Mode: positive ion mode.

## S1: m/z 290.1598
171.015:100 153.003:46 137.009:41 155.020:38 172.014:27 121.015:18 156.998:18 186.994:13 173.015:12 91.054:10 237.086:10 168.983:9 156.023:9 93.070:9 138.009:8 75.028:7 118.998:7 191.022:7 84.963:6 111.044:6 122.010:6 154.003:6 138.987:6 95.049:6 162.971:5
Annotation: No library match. No confident formula. Low-mass fragments fit 93.070 C7H9+. Eluted at 3.1 min.

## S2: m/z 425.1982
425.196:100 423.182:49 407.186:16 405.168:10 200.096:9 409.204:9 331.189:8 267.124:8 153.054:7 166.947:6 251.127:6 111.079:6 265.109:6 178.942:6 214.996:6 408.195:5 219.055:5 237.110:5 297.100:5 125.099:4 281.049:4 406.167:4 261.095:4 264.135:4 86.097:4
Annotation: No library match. No confident formula. Losses from the precursor: H2O to 407.186. Low-mass fragments fit 86.097 C5H12N+. Eluted at 3.6 min.

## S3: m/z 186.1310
61.012:100[C2H5S+ loss of C8H15N] 75.027:34[C3H7S+ loss of C7H13N] 99.062:27 93.037:22 79.022:22 77.006:18 62.012:10 81.019:7 97.046:7 81.069:7[C6H9+ loss of C4H11NS] 95.014:7 100.067:6 115.058:6[C6H11S+ loss of C4H9N] 163.118:5 117.074:5[C6H13S+ loss of C4H7N] 80.024:5 91.054:5[C7H7+ loss of C3H13NS] 84.959:4 184.133:4 127.095:4 133.018:3 97.966:3
Annotation: Ion formula probably C10H20NS+. Confidence 0.66. Eluted at 3.7 min.

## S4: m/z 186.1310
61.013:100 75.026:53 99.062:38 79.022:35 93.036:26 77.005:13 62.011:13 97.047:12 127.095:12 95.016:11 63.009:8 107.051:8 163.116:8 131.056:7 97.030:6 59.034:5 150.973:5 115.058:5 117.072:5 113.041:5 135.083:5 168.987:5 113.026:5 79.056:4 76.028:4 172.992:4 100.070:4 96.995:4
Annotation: Ion formula probably C10H20NS+. Some main peaks are unassigned, so the spectrum may be mixed. Eluted at 4.2 min.

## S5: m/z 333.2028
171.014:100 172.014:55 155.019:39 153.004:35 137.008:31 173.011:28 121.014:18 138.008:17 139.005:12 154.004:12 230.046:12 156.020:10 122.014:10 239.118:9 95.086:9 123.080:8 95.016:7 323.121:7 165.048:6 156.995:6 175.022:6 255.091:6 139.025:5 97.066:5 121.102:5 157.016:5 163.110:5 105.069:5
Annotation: Ion formula probably C18H30NaO4+. This spectrum alone may not be enough to confirm it. Some main peaks are unassigned, so the spectrum may be mixed. Eluted at 4.3 min.

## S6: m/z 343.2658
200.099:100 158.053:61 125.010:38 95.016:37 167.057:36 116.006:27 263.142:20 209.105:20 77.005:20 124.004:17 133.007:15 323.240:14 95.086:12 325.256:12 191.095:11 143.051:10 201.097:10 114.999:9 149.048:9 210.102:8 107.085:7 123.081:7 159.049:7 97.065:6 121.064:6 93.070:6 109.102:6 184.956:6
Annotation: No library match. No confident formula. Losses from the precursor: H2O to 325.256. Low-mass fragments fit 123.081 C8H11O+, 109.102 C8H13+, 95.086 C7H11+, 93.070 C7H9+. Eluted at 4.4 min.

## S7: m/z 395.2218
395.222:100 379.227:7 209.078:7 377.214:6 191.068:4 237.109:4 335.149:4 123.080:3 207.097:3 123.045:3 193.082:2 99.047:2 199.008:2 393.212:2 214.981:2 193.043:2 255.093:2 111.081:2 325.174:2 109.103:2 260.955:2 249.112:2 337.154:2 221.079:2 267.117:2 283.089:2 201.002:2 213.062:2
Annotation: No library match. No confident formula. Low-mass fragments fit 109.103 C8H13+. Eluted at 4.4 min.

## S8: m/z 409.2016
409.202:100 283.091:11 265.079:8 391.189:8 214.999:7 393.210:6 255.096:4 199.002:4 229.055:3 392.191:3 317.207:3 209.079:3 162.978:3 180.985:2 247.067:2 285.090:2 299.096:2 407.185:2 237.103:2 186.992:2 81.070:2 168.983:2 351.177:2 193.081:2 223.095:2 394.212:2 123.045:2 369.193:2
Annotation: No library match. No confident formula. Losses from the precursor: H2O to 391.189. Low-mass fragments fit 81.070 C6H9+. Eluted at 4.4 min.

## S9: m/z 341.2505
95.017:100[C2H7O2S+] 77.006:76[C2H5OS+] 323.240:48[C20H35OS+ loss of H2O] 325.255:36 95.087:27[C7H11+] 117.037:24[C5H9OS+] 109.101:23[C8H13+] 93.070:21[C7H9+] 147.048:19[C6H11O2S+ loss of C14H26] 121.101:17[C9H13+] 129.038:15[C6H9OS+] 135.048:14[C5H11O2S+] 169.066:13 171.085:12[C9H15OS+ loss of C11H22O] 157.067:12 287.204:11[C16H31O2S+ loss of C4H6] 131.052:11[C6H11OS+] 107.088:10 141.073:10[C8H13S+] 209.079:10 339.195:10 173.064:10[C8H13O2S+ loss of C12H24] 143.052:9[C7H11OS+ loss of C13H26O] 133.032:9[C5H9O2S+] 159.084:9[C8H15OS+ loss of C12H22O] 213.131:9[C12H21OS+ loss of C8H16O] 325.224:8 341.246:8
Annotation: Likely formula C20H36O2S ([M+H]+, ion C20H37O2S+). Confidence 0.73. Eluted at 4.8 min.
Structure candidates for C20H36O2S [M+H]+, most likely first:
CCC=CCC=CCC=CCCCCCCCCS(=O)CCO (in silico) 0.14
something else 0.86

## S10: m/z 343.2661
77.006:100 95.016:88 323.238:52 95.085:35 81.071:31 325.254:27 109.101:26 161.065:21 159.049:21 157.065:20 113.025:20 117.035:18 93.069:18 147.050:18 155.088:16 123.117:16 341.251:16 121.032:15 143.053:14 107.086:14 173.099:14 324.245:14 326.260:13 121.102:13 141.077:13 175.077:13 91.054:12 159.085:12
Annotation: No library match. Tentative formulas, best first: C20H39O2S+ (79% of fragment height). Losses from the precursor: H2O to 325.254. Low-mass fragments fit 123.117 C9H15+, 121.102 C9H13+, 107.086 C8H11+, 95.085 C7H11+, 91.054 C7H7+, 81.071 C6H9+. Eluted at 4.9 min.

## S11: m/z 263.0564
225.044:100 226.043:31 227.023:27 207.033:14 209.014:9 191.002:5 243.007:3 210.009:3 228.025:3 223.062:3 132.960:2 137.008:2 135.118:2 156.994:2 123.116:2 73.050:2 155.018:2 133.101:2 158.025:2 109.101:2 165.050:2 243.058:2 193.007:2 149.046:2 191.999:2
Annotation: Reads as siloxane background ion. Confidence 0.95. Eluted at 4.9 min.

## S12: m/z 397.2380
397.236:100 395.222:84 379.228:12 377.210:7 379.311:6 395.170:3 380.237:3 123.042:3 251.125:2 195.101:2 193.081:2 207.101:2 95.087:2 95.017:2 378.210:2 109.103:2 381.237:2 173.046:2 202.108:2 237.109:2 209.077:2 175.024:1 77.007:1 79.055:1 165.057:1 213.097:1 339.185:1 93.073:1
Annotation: Ion formula probably C25H33O4+. Eluted at 5.1 min.

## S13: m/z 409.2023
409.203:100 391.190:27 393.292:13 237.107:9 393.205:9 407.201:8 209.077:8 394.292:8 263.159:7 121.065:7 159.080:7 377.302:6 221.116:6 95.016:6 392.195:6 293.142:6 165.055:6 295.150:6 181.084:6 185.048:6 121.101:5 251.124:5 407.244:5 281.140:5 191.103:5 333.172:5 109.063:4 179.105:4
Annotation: Ion formula probably C25H29O5+. Eluted at 5.1 min.

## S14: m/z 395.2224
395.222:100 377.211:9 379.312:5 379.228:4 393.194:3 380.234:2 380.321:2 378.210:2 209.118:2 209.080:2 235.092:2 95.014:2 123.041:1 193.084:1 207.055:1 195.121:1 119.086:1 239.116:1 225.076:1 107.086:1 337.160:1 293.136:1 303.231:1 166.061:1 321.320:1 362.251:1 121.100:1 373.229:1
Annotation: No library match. No confident formula. Losses from the precursor: H2O to 377.211. Low-mass fragments fit 119.086 C9H11+, 107.086 C8H11+. Eluted at 5.1 min.

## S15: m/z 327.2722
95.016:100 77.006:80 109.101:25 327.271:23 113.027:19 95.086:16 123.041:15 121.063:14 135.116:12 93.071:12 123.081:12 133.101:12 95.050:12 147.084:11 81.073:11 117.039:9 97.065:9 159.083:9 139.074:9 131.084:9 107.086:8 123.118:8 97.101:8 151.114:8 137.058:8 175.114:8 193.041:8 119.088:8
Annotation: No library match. No confident formula. Low-mass fragments fit 123.118 C9H15+, 109.101 C8H13+, 107.086 C8H11+, 97.101 C7H13+, 95.086 C7H11+, 93.071 C7H9+. Eluted at 5.2 min.

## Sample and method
MS platform: maXis
Run type: blank
Method: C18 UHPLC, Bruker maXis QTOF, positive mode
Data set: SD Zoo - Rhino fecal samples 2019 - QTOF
